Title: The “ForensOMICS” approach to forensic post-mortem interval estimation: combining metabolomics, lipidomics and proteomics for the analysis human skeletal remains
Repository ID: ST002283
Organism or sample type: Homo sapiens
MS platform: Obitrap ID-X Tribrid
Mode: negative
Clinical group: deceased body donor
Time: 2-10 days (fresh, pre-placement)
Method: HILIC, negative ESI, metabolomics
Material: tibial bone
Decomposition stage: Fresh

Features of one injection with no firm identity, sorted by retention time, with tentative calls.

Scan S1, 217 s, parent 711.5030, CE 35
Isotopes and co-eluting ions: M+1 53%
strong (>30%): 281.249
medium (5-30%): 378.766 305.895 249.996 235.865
Candidate ion formulas, none certain: C40H71O10-, score 0.38.

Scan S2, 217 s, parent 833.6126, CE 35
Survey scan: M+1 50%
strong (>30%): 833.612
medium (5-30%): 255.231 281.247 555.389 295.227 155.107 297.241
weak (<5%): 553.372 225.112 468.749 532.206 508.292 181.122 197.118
Best ion formula, uncertain: C49H85O10-.

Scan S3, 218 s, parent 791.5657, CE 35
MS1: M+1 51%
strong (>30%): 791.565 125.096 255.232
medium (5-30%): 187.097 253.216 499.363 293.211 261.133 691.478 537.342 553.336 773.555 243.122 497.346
Mass differences fit H2O to 773.555. Best ion formula, uncertain: C46H79O10-.

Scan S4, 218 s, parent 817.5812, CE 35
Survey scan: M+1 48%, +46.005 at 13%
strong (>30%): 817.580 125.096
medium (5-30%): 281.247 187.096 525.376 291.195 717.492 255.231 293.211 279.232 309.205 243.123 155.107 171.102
Main product ions: 717.492 C42H69O9-, 525.376 C30H53O7-, 291.195 C18H27O3-, 281.247 C18H33O2-, 187.096 C9H15O4-, 125.096 C8H13O-. Best ion formula, uncertain: C48H81O10-.

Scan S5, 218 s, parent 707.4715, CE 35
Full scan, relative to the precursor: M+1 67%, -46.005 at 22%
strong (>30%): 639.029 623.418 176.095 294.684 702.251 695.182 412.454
Best ion formula, uncertain: C40H67O10-. A better scan would help confirm this. Much of the strong signal is not assigned to this ion.

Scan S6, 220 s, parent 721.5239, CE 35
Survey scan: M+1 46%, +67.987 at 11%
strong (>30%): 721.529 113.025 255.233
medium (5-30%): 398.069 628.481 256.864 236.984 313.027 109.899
Best ion formula, uncertain: C42H73O9-. A better scan would help confirm this.

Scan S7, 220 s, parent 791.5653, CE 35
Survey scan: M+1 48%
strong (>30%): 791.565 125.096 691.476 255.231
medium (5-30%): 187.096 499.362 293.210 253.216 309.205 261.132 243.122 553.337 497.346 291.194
Main product ions: 691.476 C40H67O9-, 125.096 C8H13O-. Best ion formula, uncertain: C46H79O10-.

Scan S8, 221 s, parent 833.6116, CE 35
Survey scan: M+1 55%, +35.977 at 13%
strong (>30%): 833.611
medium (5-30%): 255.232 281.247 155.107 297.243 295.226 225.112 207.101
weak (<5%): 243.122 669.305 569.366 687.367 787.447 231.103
Best ion formula, uncertain: C49H85O10-.

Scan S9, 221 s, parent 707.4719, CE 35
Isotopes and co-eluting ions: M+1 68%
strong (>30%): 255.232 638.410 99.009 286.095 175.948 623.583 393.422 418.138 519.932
Best ion formula, uncertain: C40H67O10-. A better scan would help confirm this. Much of the strong signal is not assigned to this ion.

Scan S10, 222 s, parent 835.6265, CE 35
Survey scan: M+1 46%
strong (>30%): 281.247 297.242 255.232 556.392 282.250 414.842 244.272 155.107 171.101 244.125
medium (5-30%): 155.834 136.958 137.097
Composition C49H87O10-; not identified further. A better scan would help confirm this.

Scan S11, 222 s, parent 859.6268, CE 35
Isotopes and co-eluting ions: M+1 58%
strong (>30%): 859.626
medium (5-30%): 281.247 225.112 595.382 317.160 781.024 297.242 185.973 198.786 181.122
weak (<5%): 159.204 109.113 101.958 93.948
Best ion formula, uncertain: C51H87O10-.

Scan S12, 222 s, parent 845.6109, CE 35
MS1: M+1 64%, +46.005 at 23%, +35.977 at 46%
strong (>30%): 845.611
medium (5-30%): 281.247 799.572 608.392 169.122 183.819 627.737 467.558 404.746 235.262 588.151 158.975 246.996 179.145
Mass differences fit C2H6O to 799.572.

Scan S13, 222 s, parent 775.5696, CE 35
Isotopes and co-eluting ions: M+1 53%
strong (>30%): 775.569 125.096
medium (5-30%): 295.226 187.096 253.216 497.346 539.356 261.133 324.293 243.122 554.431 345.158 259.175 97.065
Fragments: 295.226 C18H31O3-, 253.216 C16H29O2-, 187.096 C9H15O4-, 125.096 C8H13O-. Best ion formula, uncertain: C46H79O9-.

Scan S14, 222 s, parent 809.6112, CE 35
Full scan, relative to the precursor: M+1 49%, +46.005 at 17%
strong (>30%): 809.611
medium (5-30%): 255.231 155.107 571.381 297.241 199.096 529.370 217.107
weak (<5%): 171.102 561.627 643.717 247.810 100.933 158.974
Best ion formula, uncertain: C47H85O10-.

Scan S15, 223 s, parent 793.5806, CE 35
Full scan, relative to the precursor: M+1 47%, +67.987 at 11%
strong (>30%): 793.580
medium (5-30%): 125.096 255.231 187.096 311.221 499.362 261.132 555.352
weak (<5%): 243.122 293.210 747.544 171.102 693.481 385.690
Peaks explained: 255.231 C16H31O2-, 125.096 C8H13O-. Best ion formula, uncertain: C46H81O10-.

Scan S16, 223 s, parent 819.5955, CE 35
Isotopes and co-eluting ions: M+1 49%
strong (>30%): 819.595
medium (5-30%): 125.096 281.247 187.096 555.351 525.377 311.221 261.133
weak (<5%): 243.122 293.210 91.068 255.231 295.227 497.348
Best ion formula, uncertain: C48H83O10-.

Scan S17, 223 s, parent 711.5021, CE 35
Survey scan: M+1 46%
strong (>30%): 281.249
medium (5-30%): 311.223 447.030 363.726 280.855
Candidate ion formulas, none certain: C40H71O10-, score 0.22; C47H67O5-, score 0.08.

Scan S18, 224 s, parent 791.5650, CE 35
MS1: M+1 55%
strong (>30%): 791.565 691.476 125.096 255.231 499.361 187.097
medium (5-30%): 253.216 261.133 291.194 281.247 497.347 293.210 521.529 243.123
Fragment formulas: 691.476 C40H67O9-, 125.096 C8H13O-. Best ion formula, uncertain: C46H79O10-.

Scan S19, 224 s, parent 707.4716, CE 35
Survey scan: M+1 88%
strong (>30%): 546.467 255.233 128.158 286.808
Best ion formula, uncertain: C40H67O10-. A better scan would help confirm this.

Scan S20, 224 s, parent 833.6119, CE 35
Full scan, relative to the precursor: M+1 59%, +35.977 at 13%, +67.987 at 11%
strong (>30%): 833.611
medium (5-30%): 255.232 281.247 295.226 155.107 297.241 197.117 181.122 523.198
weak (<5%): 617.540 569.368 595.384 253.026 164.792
Best ion formula, uncertain: C49H85O10-.

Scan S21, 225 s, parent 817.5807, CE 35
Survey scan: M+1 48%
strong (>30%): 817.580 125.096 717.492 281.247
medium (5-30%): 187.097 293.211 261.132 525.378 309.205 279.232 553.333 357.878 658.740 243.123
Main product ions: 717.492 C42H69O9-, 293.211 C18H29O3-, 281.247 C18H33O2-, 261.132 C12H21O6-, 187.097 C9H15O4-, 125.096 C8H13O-. Best ion formula, uncertain: C48H81O10-.

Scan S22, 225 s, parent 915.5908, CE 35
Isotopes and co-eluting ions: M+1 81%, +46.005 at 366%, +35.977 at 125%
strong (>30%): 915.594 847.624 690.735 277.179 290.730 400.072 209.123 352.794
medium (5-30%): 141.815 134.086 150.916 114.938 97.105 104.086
Best ion formula, uncertain: C56H83O10-. This ion alone may not settle the call. Much of the strong signal is not assigned to this ion.

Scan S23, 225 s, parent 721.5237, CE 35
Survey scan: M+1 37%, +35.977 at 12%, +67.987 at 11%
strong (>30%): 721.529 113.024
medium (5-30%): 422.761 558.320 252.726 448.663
Best ion formula, uncertain: C42H73O9-. A better scan would help confirm this.

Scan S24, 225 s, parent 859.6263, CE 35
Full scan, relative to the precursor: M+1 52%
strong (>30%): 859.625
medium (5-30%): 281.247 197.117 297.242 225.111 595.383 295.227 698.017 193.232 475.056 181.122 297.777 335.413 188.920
Best ion formula, uncertain: C51H87O10-.

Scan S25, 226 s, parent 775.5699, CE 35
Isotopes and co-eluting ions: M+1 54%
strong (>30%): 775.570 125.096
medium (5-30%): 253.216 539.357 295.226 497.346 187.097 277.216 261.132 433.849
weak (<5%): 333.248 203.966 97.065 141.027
Best ion formula, uncertain: C46H79O9-.

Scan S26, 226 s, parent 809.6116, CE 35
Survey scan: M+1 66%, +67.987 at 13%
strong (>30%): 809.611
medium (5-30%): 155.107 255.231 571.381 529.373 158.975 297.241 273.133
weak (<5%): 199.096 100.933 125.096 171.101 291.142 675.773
Fragment formulas: 571.381 C31H55O9-, 529.373 C29H53O8-, 297.241 C18H33O3-, 273.133 C13H21O6-, 255.231 C16H31O2-, 155.107 C9H15O2-. Best ion formula, uncertain: C47H85O10-.

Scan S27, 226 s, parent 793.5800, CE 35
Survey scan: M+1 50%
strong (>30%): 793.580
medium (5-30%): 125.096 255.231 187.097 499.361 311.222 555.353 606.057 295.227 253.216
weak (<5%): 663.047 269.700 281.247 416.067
Fragments: 255.231 C16H31O2-, 125.096 C8H13O-. Best ion formula, uncertain: C46H81O10-.

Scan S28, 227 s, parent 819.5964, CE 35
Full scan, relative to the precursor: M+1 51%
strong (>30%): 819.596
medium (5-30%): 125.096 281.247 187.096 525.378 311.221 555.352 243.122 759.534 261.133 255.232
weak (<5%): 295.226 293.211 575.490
Best ion formula, uncertain: C48H83O10-.

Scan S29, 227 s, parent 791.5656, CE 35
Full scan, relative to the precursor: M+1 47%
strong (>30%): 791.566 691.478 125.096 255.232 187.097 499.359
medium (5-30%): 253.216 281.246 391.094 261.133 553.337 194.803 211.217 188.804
Best ion formula, uncertain: C46H79O10-.
